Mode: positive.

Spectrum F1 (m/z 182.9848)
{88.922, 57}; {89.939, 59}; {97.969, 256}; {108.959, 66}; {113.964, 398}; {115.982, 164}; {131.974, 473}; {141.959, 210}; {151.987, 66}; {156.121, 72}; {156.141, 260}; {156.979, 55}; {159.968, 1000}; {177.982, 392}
Reads as inorganic or metal-containing ion. It comes off at 2.0 min.

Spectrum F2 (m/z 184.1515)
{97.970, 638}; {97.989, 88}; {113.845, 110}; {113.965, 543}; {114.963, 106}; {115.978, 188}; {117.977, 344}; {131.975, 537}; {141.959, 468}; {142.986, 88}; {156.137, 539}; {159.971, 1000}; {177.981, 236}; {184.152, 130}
Reads as inorganic or metal-containing ion. It comes off at 1.9 min.

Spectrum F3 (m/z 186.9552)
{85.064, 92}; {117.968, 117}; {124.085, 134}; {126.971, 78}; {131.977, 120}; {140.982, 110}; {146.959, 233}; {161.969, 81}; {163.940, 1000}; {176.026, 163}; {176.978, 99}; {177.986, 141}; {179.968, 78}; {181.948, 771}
Reads as inorganic or metal-containing ion. It comes off at 1.9 min.

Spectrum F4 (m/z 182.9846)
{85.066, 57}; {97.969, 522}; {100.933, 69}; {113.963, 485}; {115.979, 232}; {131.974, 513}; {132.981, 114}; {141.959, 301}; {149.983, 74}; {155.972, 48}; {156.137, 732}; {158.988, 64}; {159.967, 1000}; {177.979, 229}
Reads as inorganic or metal-containing ion. It comes off at 1.8 min.

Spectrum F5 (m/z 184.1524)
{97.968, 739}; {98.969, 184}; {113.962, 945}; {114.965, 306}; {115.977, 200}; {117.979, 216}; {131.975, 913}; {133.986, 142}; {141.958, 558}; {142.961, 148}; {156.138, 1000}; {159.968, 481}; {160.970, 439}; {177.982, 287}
Ion formula C10H19N2O+; adduct and structure open. The selected precursor is its M+1 isotope peak. It comes off at 1.9 min.

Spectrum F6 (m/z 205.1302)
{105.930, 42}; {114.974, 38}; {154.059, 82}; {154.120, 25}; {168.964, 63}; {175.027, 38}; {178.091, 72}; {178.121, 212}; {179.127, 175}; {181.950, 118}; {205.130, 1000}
Ion formula C10H18N2NaO+; adduct and structure open. This ion alone may not settle the call. It comes off at 1.8 min.

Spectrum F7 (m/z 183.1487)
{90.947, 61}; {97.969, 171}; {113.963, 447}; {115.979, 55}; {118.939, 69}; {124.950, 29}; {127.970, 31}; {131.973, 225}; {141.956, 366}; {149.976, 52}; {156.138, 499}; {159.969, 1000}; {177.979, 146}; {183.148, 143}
C10H19N2O+; most likely C10H18N2O as [M+H]+. No structure assigned. Much of the strong signal is not assigned to this ion. It comes off at 1.8 min.

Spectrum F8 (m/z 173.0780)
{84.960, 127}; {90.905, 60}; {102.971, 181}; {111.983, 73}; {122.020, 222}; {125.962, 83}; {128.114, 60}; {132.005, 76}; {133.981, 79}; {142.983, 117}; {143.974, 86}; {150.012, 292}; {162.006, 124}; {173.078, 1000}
Best ion formula, uncertain: C6H14NaO4+. The call may need more than this one scan. It comes off at 2.0 min.

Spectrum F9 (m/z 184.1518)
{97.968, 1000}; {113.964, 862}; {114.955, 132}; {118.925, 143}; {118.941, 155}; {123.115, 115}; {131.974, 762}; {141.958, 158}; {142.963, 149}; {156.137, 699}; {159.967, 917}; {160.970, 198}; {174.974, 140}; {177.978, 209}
Reads as inorganic or metal-containing ion. It comes off at 1.8 min.

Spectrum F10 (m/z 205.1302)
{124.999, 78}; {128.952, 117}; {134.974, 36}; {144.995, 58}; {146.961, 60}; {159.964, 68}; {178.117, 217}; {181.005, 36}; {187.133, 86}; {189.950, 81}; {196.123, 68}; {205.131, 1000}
Best ion formula, uncertain: C10H18N2NaO+. This ion alone may not settle the call. It comes off at 2.0 min.

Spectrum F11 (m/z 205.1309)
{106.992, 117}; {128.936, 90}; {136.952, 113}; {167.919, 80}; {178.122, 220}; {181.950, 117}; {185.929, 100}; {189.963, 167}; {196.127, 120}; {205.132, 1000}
Ion formula C10H18N2NaO+; adduct and structure open. This ion alone may not settle the call. It comes off at 1.8 min.

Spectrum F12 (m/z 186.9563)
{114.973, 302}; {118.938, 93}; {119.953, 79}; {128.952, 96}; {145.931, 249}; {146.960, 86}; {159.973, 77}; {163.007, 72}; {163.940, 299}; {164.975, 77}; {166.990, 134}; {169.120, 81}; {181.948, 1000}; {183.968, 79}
Reads as inorganic or metal-containing ion. It comes off at 1.9 min.

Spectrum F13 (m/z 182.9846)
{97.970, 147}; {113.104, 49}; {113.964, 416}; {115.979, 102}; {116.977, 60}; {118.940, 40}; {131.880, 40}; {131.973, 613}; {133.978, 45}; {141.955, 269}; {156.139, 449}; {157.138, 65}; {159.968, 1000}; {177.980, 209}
Reads as inorganic or metal-containing ion. It comes off at 1.8 min.

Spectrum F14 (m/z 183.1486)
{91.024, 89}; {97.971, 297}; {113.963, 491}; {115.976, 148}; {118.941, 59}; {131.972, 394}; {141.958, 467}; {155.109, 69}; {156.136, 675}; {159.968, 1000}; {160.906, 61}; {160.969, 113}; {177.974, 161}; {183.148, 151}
Best ion formula, uncertain: C10H19N2O+. The call may need more than this one scan. Much of the strong signal is not assigned to this ion. It comes off at 1.9 min.

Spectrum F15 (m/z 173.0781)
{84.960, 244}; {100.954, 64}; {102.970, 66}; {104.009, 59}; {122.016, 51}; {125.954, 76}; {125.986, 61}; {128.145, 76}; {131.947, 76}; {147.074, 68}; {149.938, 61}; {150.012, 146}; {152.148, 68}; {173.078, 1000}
Best ion formula, uncertain: C6H14NaO4+. The call may need more than this one scan. It comes off at 2.0 min.

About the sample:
Organism or sample type: Homo sapiens
Mass spectrometer: maXis
Preparation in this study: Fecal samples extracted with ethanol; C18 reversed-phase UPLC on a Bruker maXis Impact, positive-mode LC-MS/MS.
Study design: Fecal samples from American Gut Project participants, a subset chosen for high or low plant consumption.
Sample metadata: extract: ethanol; method: C18 RP-UPLC, Bruker maXis Impact, positive mode; material: feces
Dataset: AGP high/low plant consumption subset
MassIVE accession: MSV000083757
